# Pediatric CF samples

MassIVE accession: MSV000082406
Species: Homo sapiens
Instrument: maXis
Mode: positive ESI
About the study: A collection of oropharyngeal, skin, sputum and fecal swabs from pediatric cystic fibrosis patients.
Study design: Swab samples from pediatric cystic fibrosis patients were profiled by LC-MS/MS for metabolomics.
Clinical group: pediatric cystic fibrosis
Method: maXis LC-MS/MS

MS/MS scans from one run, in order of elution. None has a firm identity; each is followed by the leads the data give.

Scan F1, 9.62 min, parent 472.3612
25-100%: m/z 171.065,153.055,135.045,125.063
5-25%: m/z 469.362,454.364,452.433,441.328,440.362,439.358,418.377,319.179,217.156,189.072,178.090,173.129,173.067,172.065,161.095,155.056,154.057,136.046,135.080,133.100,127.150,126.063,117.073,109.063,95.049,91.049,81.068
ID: Ion formula probably C26H50NO6+. This ion alone may not settle the call.

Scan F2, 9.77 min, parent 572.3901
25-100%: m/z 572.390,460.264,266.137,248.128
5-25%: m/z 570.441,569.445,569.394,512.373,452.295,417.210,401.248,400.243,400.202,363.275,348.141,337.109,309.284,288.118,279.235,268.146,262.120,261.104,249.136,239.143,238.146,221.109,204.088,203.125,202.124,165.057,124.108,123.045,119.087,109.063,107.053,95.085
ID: Fragments with one fitting formula: 95.085 C7H11+.

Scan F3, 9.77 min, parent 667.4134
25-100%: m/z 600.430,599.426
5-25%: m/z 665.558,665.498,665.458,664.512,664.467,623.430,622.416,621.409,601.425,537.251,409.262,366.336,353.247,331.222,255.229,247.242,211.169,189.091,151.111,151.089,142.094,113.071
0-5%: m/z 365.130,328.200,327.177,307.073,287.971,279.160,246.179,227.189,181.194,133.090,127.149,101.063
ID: Ion formula probably C38H60NaO8+. A better scan would help confirm this.
Fragment ions: 127.149 = C9H19+ | 151.111 = C10H15O+ | 181.194 = C13H25+ | 189.091 = C12H13O2+ | 211.169 = C13H23O2+ | 247.242 = C18H31+ | 279.160 = C16H23O4+ | 327.177 = C15H28NaO6+ | 331.222 = C19H32NaO3+ | 353.247 = C24H33O2+ | 621.409 = C37H58NaO6+ | 622.416 = C37H59NaO6+•

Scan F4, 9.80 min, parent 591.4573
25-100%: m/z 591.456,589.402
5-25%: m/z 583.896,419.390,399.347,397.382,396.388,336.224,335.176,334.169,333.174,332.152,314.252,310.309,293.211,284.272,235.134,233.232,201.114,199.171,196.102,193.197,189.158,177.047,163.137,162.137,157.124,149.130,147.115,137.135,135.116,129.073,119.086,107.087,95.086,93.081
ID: Ion formula probably C34H64NaO6+. A better scan would help confirm this.

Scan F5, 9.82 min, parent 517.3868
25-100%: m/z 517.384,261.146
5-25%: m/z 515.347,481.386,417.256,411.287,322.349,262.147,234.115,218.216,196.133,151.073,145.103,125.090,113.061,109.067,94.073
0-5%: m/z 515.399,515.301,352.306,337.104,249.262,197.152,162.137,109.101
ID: Ion C30H54NaO5+, likely [M+Na]+ of C30H54O5; structure open. A better scan would help confirm this.
Fragment ions: 151.073 = C7H12NaO2+ | 197.152 = C10H22NaO2+ | 517.384 = precursor

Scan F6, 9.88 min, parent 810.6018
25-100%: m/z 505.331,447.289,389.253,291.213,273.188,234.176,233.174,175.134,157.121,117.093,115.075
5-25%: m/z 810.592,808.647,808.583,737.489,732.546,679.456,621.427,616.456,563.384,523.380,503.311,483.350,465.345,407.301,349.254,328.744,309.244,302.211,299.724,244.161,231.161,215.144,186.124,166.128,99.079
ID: Ion formula probably C46H85NO8P+. A better scan would help confirm this.

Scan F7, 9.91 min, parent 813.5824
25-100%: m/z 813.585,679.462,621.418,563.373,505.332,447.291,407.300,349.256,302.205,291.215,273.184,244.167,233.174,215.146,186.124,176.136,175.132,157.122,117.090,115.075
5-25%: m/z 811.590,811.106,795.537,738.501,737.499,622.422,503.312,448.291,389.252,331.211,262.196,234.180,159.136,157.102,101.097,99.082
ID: Fragments with one fitting formula: 157.122 C9H17O2+, 115.075 C6H11O2+, 101.097 C6H13O+.

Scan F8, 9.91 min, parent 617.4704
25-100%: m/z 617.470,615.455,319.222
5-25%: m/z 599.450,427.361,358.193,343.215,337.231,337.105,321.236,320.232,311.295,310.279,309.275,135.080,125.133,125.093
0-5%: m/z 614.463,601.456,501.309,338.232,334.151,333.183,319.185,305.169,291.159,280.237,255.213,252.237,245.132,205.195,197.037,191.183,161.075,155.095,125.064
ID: Ion formula probably C36H66NaO6+. A better scan would help confirm this.

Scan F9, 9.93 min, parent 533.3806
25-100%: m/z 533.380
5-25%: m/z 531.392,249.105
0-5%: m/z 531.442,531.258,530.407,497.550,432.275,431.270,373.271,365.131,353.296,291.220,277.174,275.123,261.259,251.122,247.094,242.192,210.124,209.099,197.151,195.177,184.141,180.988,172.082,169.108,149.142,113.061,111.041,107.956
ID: Ion formula probably C30H54NaO6+. This ion alone may not settle the call.

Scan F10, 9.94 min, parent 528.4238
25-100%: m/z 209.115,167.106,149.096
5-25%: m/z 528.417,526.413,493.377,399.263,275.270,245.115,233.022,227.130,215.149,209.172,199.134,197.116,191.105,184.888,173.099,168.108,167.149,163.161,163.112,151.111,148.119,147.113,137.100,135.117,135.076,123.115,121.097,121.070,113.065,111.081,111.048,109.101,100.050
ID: Ion formula probably C30H58NO6+. A better scan would help confirm this.

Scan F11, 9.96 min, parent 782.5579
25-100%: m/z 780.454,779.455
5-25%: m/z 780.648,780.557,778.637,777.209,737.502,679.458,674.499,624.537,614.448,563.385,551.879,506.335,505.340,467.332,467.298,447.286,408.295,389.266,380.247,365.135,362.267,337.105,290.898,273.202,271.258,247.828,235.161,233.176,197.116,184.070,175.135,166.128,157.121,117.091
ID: Mass differences fit C2H7N to 737.502. Fragments with one fitting formula: 117.091 C6H13O2+.

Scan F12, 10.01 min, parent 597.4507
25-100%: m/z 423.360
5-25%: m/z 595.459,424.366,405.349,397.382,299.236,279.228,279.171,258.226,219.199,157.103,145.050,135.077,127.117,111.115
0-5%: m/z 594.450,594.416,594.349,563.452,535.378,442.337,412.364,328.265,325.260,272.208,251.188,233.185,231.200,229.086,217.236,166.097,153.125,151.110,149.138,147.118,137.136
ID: Ion formula probably C38H61O5+. A better scan would help confirm this.
Ranked candidates for C38H60O5 [M+H]+: C=C(C)C1CCC2(C=O)CCC3(C)C(CCC4C5(C)CCC(OC(=O)CC(C)(C)CC(=O)OC)C(C)(C)C5CCC43C)C12: 0.11 | not listed: 0.89
Fragment ions: 145.050 = C6H9O4+ | 229.086 = C14H13O3+ | 299.236 = C21H31O+ | 397.382 = C29H49+ | 405.349 = C30H45+ | 423.360 = C30H47O+ | 535.378 = C35H51O4+

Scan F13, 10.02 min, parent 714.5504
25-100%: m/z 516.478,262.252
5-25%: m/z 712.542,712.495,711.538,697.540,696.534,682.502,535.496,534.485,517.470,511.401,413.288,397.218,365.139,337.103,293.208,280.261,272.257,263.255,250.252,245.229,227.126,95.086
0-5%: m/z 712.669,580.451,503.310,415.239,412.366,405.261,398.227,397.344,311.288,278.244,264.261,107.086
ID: Likely the lipid HexCer 34:2;O3 (C40H75NO9, [M+H]+).
Fragment ions: 95.086 = C7H11+ | 107.086 = C8H11+ | 227.126 = C12H19O4+ | 250.252 = C17H32N+ | 262.252 = C18H32N+ | 272.257 = C16H34NO2+ | 413.288 = C23H41O6+ | 516.478 = C34H62NO2+ | 534.485 = C34H64NO3+

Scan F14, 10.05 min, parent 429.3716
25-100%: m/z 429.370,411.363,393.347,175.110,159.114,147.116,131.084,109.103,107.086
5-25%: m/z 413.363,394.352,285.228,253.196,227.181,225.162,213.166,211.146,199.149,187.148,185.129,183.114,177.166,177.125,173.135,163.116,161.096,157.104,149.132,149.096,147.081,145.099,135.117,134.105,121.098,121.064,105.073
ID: The ion is C29H49O2+.

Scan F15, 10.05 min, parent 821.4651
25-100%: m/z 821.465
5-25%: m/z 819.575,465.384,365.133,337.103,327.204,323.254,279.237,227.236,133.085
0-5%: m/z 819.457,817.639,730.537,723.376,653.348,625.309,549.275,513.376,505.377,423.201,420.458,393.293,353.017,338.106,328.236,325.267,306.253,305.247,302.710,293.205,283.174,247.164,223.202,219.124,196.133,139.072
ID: Ion formula probably C42H70NaO14+. A better scan would help confirm this.

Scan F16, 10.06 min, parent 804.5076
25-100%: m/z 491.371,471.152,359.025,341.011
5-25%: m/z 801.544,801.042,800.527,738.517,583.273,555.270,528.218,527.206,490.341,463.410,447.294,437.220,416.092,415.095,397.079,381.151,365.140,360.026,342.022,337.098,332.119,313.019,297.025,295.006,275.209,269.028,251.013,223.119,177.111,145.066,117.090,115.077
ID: Ion formula probably C41H74NO14+.
Fragment ions: 117.090 = C6H13O2+ | 177.111 = C8H17O4+ | 223.119 = C12H17NO3+• | 269.028 = C11H9O8+ | 295.006 = C12H7O9+ | 297.025 = C12H9O9+ | 313.019 = C12H9O10+ | 332.119 = C10H22NO11+ | 337.098 = C9H21O13+ | 341.011 = C13H9O11+ | 342.022 = C13H10O11+• | 359.025 = C13H11O12+ | 365.140 = C25H19NO2+• | 381.151 = C19H25O8+ | 437.220 = C26H31NO5+• | 447.294 = C23H43O8+ | 491.371 = C30H51O5+
